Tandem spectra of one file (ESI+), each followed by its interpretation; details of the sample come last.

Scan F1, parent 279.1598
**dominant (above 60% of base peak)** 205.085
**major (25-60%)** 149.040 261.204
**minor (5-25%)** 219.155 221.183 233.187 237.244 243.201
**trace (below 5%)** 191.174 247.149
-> C16H23O4+; most likely C16H22O4 as [M+H]+. No structure assigned. A better scan would help confirm this. Retention 49 s.
Peak assignments: 205.085 = C12H13O3+ (loss of C4H10O)
Structure candidates for C16H22O4 [M+H]+, most likely first: Dibutyl phthalate, CCCCOC(=O)c1ccccc1C(=O)OCCCC 0.12 | other 0.88

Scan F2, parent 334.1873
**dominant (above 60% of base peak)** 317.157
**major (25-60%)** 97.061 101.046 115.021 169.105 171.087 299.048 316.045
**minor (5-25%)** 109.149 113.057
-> Fragments with one fitting formula: 171.087 C6H11N4O2+. Formula: undetermined. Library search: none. Retention 52 s.

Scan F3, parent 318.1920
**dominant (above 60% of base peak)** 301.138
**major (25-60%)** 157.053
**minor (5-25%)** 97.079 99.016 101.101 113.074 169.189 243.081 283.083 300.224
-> Ion formula C15H28NO6+; adduct and structure open. A better scan would help confirm this. Much of the strong signal is not assigned to this ion. Retention 55 s.

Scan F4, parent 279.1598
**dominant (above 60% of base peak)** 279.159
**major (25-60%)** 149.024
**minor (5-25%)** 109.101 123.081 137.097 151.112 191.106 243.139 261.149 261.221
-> C16H23O4+; most likely C16H22O4 as [M+H]+. No structure assigned. Retention 59 s.
Peak assignments: 279.159 = precursor | 261.149 = C16H21O3+ (loss of H2O) | 243.139 = C16H19O2+ (loss of 2 H2O) | 191.106 = C12H15O2+ (loss of C4H8O2) | 151.112 = C10H15O+ (loss of C6H8O3) | 149.024 = C8H5O3+ (loss of C8H18O) | 137.097 = C9H13O+ (loss of C7H10O3) | 123.081 = C8H11O+ (loss of C8H12O3) | 109.101 = C8H13+ (loss of C8H10O4)
Structure candidates for C16H22O4 [M+H]+, most likely first: Dibutyl phthalate, CCCCOC(=O)c1ccccc1C(=O)OCCCC 0.17 | Octyl hydrogen phthalate, CCCCCCCCOC(=O)c1ccccc1C(=O)O 0.03 | other 0.80

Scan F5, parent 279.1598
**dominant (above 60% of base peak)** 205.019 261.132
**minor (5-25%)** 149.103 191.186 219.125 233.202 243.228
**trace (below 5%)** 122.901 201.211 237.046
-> Ion formula C16H23O4+; adduct and structure open. A better scan would help confirm this. Much of the strong signal is not assigned to this ion. Retention 60 s.

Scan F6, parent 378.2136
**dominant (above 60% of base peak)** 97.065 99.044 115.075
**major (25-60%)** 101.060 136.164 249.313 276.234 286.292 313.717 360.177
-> Tentative composition C17H32NO8+. A better scan would help confirm this. Retention 69 s.

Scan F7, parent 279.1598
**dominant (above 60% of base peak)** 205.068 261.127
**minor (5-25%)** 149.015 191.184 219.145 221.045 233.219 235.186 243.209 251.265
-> Ion formula C16H23O4+; adduct and structure open. A better scan would help confirm this. Much of the strong signal is not assigned to this ion. Retention 72 s.

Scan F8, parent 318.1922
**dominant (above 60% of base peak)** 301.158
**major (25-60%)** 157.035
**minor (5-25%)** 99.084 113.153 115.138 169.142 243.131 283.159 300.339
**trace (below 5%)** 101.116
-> Ion formula C15H28NO6+; adduct and structure open. A better scan would help confirm this. Much of the strong signal is not assigned to this ion. Retention 80 s.

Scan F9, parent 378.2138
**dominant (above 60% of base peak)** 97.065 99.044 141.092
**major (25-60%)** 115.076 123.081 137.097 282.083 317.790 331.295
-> Tentative composition C17H32NO8+. A better scan would help confirm this. Retention 82 s.
Peak assignments: 141.092 = C8H13O2+ | 137.097 = C9H13O+ | 123.081 = C8H11O+ | 115.076 = C6H11O2+ | 99.044 = C5H7O2+ | 97.065 = C6H9O+

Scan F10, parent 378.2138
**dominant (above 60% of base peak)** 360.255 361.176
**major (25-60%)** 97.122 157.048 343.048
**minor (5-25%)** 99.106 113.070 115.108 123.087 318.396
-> Tentative composition C17H32NO8+. A better scan would help confirm this. Much of the strong signal is not assigned to this ion. Retention 84 s.

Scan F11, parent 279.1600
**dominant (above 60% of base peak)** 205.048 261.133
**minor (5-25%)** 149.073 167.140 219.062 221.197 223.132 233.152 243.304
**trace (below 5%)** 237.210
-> Ion formula C16H23O4+; adduct and structure open. A better scan would help confirm this. Much of the strong signal is not assigned to this ion. Retention 85 s.

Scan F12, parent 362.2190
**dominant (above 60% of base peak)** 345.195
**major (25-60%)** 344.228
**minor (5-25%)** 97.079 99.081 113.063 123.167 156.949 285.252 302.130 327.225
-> Tentative composition C18H28N5O3+. Retention 87 s.
Peak assignments: 345.195 = C18H25N4O3+ (loss of NH3) | 99.081 = C6H11O+

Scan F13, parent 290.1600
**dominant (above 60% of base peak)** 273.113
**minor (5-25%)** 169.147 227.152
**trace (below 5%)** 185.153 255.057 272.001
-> Ion formula C13H24NO6+; adduct and structure open. A better scan would help confirm this. Much of the strong signal is not assigned to this ion. Retention 99 s.

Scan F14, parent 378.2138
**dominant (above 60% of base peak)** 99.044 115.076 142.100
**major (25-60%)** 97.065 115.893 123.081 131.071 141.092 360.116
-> Tentative composition C18H28N5O4+. A better scan would help confirm this. Retention 103 s.
Peak assignments: 141.092 = C8H13O2+ | 131.071 = C6H11O3+ | 123.081 = C8H11O+ | 115.076 = C6H11O2+ | 99.044 = C5H7O2+ | 97.065 = C6H9O+

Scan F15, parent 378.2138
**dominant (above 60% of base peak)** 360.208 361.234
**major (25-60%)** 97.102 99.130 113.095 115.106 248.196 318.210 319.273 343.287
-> Tentative composition C18H28N5O4+. A better scan would help confirm this. Retention 104 s.

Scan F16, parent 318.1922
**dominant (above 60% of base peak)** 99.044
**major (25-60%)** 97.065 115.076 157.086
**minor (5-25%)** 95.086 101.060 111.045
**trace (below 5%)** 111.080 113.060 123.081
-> C15H28NO6+; most likely C15H24O6 as [M+NH4]+. No structure assigned. A better scan would help confirm this. Retention 105 s.
Peak assignments: 157.086 = C8H13O3+ (loss of C7H15NO3) | 123.081 = C8H11O+ (loss of C7H17NO5) | 115.076 = C6H11O2+ | 113.060 = C6H9O2+ | 111.080 = C7H11O+ | 111.045 = C6H7O2+ | 101.060 = C5H9O2+ | 99.044 = C5H7O2+ | 97.065 = C6H9O+ | 95.086 = C7H11+

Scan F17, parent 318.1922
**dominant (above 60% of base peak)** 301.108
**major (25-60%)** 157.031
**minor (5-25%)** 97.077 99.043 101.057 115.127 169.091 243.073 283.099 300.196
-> Ion formula C15H28NO6+; adduct and structure open. A better scan would help confirm this. Much of the strong signal is not assigned to this ion. Retention 106 s.

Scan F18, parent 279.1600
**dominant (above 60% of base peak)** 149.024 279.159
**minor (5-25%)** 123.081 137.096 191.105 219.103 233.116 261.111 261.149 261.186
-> C16H23O4+; most likely C16H22O4 as [M+H]+. No structure assigned. Retention 107 s.
Peak assignments: 279.159 = precursor | 261.149 = C16H21O3+ (loss of H2O) | 233.116 = C14H17O3+ (loss of C2H6O) | 219.103 = C13H15O3+ (loss of C3H8O) | 149.024 = C8H5O3+ (loss of C8H18O) | 137.096 = C9H13O+ (loss of C7H10O3) | 123.081 = C8H11O+ (loss of C8H12O3)
Structure candidates for C16H22O4 [M+H]+, most likely first: Dibutyl phthalate, CCCCOC(=O)c1ccccc1C(=O)OCCCC 0.17 | Diisobutyl phthalate, CC(C)COC(=O)c1ccccc1C(=O)OCC(C)C 0.03 | other 0.80

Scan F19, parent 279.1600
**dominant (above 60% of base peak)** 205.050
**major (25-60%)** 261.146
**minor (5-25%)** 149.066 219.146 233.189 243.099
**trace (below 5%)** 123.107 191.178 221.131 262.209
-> Tentative composition C16H23O4+. Much of the strong signal is not assigned to this ion. Retention 109 s.

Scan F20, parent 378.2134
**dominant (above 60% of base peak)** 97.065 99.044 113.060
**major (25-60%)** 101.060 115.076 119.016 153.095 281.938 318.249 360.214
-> Tentative composition C17H32NO8+. A better scan would help confirm this. Retention 116 s.

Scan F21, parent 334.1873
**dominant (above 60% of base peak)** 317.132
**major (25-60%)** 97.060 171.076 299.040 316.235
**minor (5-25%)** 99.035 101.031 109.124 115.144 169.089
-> Ion formula C15H28NO7+; adduct and structure open. A better scan would help confirm this. Much of the strong signal is not assigned to this ion. Retention 127 s.

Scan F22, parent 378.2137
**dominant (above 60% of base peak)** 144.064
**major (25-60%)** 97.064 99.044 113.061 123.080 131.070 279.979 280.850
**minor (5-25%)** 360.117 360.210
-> Tentative composition C17H32NO8+. A better scan would help confirm this. Retention 130 s.

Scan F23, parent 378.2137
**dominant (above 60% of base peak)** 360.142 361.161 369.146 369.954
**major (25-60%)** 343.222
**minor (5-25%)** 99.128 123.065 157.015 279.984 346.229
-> Tentative composition C17H32NO8+. A better scan would help confirm this. Much of the strong signal is not assigned to this ion. Retention 131 s.

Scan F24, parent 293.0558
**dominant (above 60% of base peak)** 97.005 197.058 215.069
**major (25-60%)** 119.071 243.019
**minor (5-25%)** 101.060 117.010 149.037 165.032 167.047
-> Fragments with one fitting formula: 119.071 C5H11O3+. Ranked ion formulas (unconfirmed): C7H19O8P2+ (100% of fragment height). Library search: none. Retention 137 s.

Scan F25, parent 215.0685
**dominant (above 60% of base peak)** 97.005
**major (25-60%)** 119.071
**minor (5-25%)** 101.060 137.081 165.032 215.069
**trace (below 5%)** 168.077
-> Tentative composition C6H16O6P+. Retention 141 s.
Peak assignments: 215.069 = precursor | 165.032 = C5H10O4P+ (loss of CH6O2) | 119.071 = C5H11O3+ (loss of CH5O3P) | 101.060 = C5H9O2+ (loss of CH7O4P) | 97.005 = CH6O3P+ (loss of C5H10O3)

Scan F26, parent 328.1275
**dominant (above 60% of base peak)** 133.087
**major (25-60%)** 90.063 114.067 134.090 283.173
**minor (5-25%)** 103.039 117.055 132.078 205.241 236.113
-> Fragments with one fitting formula: 117.055 C5H9O3+, 103.039 C4H7O3+. Formula: undetermined. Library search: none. Retention 143 s.

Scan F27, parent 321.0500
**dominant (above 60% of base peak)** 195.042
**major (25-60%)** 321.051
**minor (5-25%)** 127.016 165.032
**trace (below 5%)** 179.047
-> Ranked ion formulas (unconfirmed): C8H19O9P2+ (100% of fragment height); C10H14N2O8P+ (100% of fragment height). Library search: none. Retention 145 s.

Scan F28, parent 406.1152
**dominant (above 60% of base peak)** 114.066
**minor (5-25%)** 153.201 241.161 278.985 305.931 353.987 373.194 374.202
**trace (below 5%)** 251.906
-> Ranked ion formulas (unconfirmed): C20H24NO4S2+ (40% of fragment height). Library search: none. Retention 149 s.

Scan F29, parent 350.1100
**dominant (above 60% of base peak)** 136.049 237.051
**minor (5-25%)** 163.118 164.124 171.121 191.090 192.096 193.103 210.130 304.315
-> Formula: undetermined. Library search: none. Retention 153 s.

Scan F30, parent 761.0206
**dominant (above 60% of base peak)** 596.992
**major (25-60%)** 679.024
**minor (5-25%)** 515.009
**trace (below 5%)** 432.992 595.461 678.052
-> Likely salt cluster ion: C18H27O18Na10+. A better scan would help confirm this. Retention 159 s.

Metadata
Organism or sample type: Homo sapiens
Instrument: LTQ Velos ETD
This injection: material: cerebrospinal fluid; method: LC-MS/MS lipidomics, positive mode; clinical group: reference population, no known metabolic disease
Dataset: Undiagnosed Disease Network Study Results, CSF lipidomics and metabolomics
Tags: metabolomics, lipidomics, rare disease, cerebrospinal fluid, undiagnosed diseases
